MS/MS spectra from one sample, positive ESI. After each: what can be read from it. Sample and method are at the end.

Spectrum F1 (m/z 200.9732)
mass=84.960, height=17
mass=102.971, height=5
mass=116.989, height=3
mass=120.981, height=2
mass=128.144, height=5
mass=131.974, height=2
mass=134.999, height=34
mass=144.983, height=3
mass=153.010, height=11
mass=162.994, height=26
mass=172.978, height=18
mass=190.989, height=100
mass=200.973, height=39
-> Likely calcium adduct ion: CaC8H3NO3+. tR 0.5 min.

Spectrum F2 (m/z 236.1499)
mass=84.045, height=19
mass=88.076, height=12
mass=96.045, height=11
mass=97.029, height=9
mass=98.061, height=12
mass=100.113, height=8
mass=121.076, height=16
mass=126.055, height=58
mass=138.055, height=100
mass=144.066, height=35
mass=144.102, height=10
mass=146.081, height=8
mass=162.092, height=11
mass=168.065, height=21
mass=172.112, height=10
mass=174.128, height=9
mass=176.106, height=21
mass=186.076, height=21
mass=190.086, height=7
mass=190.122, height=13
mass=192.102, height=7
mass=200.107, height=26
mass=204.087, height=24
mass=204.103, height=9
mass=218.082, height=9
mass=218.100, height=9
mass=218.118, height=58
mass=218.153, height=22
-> Fragments with one fitting formula: 146.081 C6H12NO3+, 144.102 C7H14NO2+, 121.076 C7H9N2+, 100.113 C6H14N+, 88.076 C4H10NO+. Formula: undetermined. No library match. tR 0.6 min.

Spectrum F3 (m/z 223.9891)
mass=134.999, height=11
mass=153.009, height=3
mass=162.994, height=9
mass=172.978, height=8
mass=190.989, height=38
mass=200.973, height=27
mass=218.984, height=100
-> Reads as metal adduct ion. tR 0.5 min.

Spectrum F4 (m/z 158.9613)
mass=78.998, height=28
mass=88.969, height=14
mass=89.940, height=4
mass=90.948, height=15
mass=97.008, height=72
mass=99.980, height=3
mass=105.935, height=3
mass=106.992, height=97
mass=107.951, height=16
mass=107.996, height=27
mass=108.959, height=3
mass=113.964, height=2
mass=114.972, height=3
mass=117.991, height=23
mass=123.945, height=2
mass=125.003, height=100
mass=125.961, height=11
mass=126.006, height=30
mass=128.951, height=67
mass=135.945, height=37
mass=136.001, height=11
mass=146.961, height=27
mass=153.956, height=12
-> Likely iron adduct ion: FeC3H5NO3+. A better scan would help confirm this. tR 0.5 min.

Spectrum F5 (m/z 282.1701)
mass=80.050, height=2 C5H6N+
mass=97.029, height=3 C5H5O2+
mass=105.070, height=1 C8H9+
mass=127.039, height=3 C6H7O3+
mass=128.071, height=2 C6H10NO2+
mass=149.096, height=2 C10H13O+
mass=151.075, height=2 C9H11O2+
mass=176.107, height=1 C11H14NO+
mass=178.086, height=4 C10H12NO2+
mass=187.060, height=3
mass=190.087, height=2
mass=190.123, height=1 C12H16NO+ loss of C3H8O3
mass=194.118, height=3 C11H16NO2+ loss of C4H8O2
mass=197.045, height=1
mass=204.102, height=2 C12H14NO2+ loss of C3H10O2
mass=208.133, height=3 C12H18NO2+ loss of C3H6O2
mass=222.114, height=1 C12H16NO3+ loss of C3H8O
mass=222.148, height=3
mass=224.092, height=3 C11H14NO4+ loss of C4H10
mass=236.092, height=2
mass=236.128, height=8 C13H18NO3+ loss of C2H6O
mass=240.124, height=1 C12H18NO4+ loss of C3H6
mass=250.145, height=2 C14H20NO3+ loss of CH4O
mass=264.087, height=4
mass=264.124, height=6
mass=264.161, height=3 C15H22NO3+ loss of H2O
mass=265.119, height=2
mass=282.171, height=100 C15H24NO4+ precursor
-> C15H24NO4+; most likely C15H23NO4 as [M+H]+. No structure assigned. tR 0.7 min.

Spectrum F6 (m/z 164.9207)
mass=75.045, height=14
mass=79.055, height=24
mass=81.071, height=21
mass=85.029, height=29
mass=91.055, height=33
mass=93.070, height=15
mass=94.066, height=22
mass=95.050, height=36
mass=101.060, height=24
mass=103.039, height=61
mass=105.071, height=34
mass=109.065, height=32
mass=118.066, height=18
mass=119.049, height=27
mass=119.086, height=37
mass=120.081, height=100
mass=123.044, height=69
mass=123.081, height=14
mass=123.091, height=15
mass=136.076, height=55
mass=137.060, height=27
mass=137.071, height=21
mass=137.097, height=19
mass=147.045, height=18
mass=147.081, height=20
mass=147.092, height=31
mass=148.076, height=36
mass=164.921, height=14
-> Formula: undetermined. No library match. tR 0.6 min.

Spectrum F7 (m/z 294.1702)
mass=82.066, height=1 C5H8N+
mass=85.029, height=1 C4H5O2+
mass=96.081, height=1 C6H10N+
mass=100.076, height=1 C5H10NO+
mass=101.060, height=1 C5H9O2+
mass=110.060, height=1 C6H8NO+
mass=124.076, height=1 C7H10NO+
mass=134.097, height=1 C9H12N+
mass=156.102, height=1 C8H14NO2+
mass=161.096, height=1 C11H13O+
mass=162.092, height=1 C10H12NO+
mass=194.117, height=1 C11H16NO2+
mass=220.133, height=1 C13H18NO2+ loss of C3H6O2
mass=221.118, height=1 C13H17O3+ loss of C3H7NO
mass=230.153, height=1
mass=234.113, height=1 C13H16NO3+ loss of C3H8O
mass=234.150, height=2 C14H20NO2+ loss of C2H4O2
mass=236.165, height=1 C14H22NO2+ loss of C2H2O2
mass=244.116, height=2
mass=248.129, height=1 C14H18NO3+ loss of C2H6O
mass=248.165, height=1 C15H22NO2+ loss of CH2O2
mass=262.125, height=3
mass=276.083, height=1
mass=276.124, height=3
mass=276.160, height=2 C16H22NO3+ loss of H2O
mass=276.196, height=2
mass=277.119, height=1
mass=294.171, height=100 C16H24NO4+ precursor
-> Tentative composition C16H24NO4+. tR 0.7 min.

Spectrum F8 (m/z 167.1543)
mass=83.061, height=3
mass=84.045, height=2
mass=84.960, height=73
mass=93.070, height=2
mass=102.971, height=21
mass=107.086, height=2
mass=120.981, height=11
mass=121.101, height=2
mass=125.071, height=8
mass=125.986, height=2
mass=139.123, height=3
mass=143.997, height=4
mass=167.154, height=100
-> Reads as inorganic or metal-containing ion. A better scan would help confirm this. tR 0.5 min.

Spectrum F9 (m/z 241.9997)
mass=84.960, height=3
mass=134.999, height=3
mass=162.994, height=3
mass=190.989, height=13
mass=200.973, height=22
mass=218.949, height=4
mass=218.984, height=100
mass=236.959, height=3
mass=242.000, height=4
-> Reads as inorganic or metal-containing ion. tR 0.5 min.

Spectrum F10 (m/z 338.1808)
mass=84.081, height=14 C5H10N+
mass=85.029, height=14 C4H5O2+
mass=87.045, height=30 C4H7O2+
mass=88.076, height=19 C4H10NO+
mass=98.061, height=31 C5H8NO+
mass=99.045, height=14 C5H7O2+
mass=102.055, height=14 C4H8NO2+
mass=111.045, height=14 C6H7O2+
mass=116.071, height=14 C5H10NO2+
mass=126.055, height=14 C6H8NO2+
mass=128.071, height=14 C6H10NO2+
mass=130.086, height=76 C6H12NO2+
mass=138.055, height=14 C7H8NO2+
mass=140.107, height=15 C8H14NO+
mass=144.102, height=26 C7H14NO2+
mass=146.081, height=25 C6H12NO3+
mass=160.097, height=40 C7H14NO3+
mass=264.161, height=18
mass=278.140, height=22
mass=288.145, height=17 C13H22NO6+ loss of CH6O2
mass=292.161, height=14
mass=302.105, height=18
mass=306.155, height=100 C13H24NO7+ loss of CH4O
mass=320.118, height=45
mass=320.153, height=16
mass=320.186, height=35
mass=321.109, height=26
mass=321.144, height=21
-> C14H28NO8+; most likely C14H27NO8 as [M+H]+. No structure assigned. A better scan would help confirm this. tR 0.6 min.

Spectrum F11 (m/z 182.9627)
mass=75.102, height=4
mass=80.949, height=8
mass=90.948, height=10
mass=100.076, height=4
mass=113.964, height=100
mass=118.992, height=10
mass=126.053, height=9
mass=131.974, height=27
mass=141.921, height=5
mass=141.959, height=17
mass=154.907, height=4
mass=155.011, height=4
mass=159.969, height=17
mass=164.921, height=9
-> Reads as inorganic or metal-containing ion. tR 0.6 min.

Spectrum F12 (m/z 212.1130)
mass=81.034, height=2
mass=85.029, height=100 C4H5O2+
mass=87.045, height=2
mass=91.040, height=50 C3H7O3+
mass=97.029, height=33 C5H5O2+
mass=99.045, height=7 C5H7O2+
mass=103.039, height=2
mass=109.029, height=3
mass=115.039, height=3
mass=124.040, height=4
mass=127.039, height=56 C6H7O3+ loss of CH11NO3
mass=138.128, height=3
mass=145.050, height=65 C6H9O4+ loss of CH9NO2
mass=163.060, height=43 C6H11O5+ loss of CH7NO
mass=194.066, height=3
-> [M+NH4]+ of C7H14O6; a weak lead is Methyl beta-galactoside, COC1OC(CO)C(O)C(O)C1O or something close to it. Likely class: Organooxygen compounds. tR 0.7 min.
Possible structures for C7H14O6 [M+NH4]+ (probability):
- Methyl beta-galactoside, COC1OC(CO)C(O)C(O)C1O: 0.51
- 1-(5-hydroxy-4-methoxy-1,3-dioxan-2-yl)ethane-1,2-diol, COC1OC(C(O)CO)OCC1O: 0.11
- none of these: 0.38

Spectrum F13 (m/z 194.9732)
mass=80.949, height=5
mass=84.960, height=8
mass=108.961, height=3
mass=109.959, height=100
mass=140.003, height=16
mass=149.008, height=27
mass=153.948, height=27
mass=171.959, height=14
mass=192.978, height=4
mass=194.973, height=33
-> Reads as inorganic or metal-containing ion. tR 0.6 min.

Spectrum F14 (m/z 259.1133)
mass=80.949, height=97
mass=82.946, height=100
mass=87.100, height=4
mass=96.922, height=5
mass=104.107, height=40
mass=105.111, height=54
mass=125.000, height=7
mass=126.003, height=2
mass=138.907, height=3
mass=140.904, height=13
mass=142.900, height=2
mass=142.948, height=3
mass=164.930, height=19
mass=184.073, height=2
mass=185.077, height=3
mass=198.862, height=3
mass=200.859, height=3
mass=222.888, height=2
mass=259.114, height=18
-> Tentative composition C8H21NO6P+. The selected precursor is its M+1 isotope peak. tR 0.6 min.

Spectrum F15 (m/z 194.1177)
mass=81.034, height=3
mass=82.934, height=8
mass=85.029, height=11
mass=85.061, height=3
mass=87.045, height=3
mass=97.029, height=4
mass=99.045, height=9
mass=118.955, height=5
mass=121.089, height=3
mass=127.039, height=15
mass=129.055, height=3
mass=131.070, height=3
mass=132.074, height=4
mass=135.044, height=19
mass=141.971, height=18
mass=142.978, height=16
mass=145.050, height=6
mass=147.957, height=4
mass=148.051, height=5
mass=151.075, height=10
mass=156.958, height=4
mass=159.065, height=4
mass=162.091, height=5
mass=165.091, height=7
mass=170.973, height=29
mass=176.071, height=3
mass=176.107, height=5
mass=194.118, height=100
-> Mass differences fit H2O to 176.107, CH4O to 162.091, C3H9N to 135.044. Fragments with one fitting formula: 162.091 C10H12NO+, 99.045 C5H7O2+, 97.029 C5H5O2+, 87.045 C4H7O2+, 85.029 C4H5O2+, 81.034 C5H5O+. Formula: undetermined. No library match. tR 0.7 min.

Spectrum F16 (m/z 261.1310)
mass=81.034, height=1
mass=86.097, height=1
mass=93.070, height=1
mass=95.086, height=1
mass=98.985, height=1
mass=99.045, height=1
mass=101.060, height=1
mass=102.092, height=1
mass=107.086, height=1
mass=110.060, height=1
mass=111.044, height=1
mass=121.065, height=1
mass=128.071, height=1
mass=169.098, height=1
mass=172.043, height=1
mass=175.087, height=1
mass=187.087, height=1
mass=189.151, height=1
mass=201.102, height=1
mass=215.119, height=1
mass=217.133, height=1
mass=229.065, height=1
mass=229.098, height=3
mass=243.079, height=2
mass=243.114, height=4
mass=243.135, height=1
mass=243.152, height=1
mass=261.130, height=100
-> Fragments with one fitting formula: 169.098 C8H13N2O2+, 128.071 C6H10NO2+, 121.065 C8H9O+, 110.060 C6H8NO+, 107.086 C8H11+, 102.092 C5H12NO+, 95.086 C7H11+, 93.070 C7H9+, 86.097 C5H12N+, 81.034 C5H5O+. Formula: undetermined. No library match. tR 0.7 min.

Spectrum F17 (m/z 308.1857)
mass=83.050, height=1 C5H7O+
mass=84.045, height=1 C4H6NO+
mass=85.029, height=1 C4H5O2+
mass=94.066, height=1 C6H8N+
mass=97.029, height=1 C5H5O2+
mass=98.061, height=1 C5H8NO+
mass=110.060, height=1 C6H8NO+
mass=111.045, height=1 C6H7O2+
mass=122.097, height=1 C8H12N+
mass=123.104, height=1
mass=124.076, height=1 C7H10NO+
mass=126.055, height=1 C6H8NO2+
mass=135.045, height=1 C8H7O2+
mass=138.055, height=1 C7H8NO2+
mass=162.113, height=1 C7H16NO3+
mass=170.118, height=2 C9H16NO2+
mass=178.159, height=1 C12H20N+
mass=234.113, height=1 C13H16NO3+ loss of C4H10O
mass=234.149, height=1 C14H20NO2+ loss of C3H6O2
mass=258.097, height=1
mass=262.146, height=1
mass=262.181, height=1 C16H24NO2+ loss of CH2O2
mass=276.144, height=2
mass=290.105, height=1
mass=290.143, height=1
mass=290.176, height=1 C17H24NO3+ loss of H2O
mass=291.134, height=2
mass=308.186, height=100 C17H26NO4+ precursor
-> C17H26NO4+; most likely C17H25NO4 as [M+H]+. No structure assigned. A better scan would help confirm this. tR 0.7 min.

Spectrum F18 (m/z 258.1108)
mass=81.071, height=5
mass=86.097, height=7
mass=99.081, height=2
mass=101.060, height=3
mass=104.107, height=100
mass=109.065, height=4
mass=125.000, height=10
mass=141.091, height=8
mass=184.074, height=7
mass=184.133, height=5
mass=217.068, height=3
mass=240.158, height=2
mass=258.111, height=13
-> Fragments with one fitting formula: 141.091 C8H13O2+, 104.107 C5H14NO+, 86.097 C5H12N+, 81.071 C6H9+. Formula: undetermined. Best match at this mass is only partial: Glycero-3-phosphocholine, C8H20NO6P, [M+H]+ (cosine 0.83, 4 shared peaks). tR 0.6 min.

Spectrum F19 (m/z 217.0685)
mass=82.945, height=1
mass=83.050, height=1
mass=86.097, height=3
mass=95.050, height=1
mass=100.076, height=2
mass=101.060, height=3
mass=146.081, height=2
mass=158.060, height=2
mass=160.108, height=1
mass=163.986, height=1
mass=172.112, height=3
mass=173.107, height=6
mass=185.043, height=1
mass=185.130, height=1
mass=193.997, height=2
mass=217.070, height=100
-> Mass differences fit CH4O to 185.043. Fragments with one fitting formula: 101.060 C5H9O2+. Formula: undetermined. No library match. tR 0.6 min.

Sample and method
Source given for the study: environmental samples
Instrument: Q Exactive
Preparation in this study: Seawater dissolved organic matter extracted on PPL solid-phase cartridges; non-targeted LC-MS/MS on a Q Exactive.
Sample metadata: material: seawater dissolved organic matter, PPL extract; extract: PPL solid-phase extraction; setting: California Current Ecosystem, summer 2019
Dataset: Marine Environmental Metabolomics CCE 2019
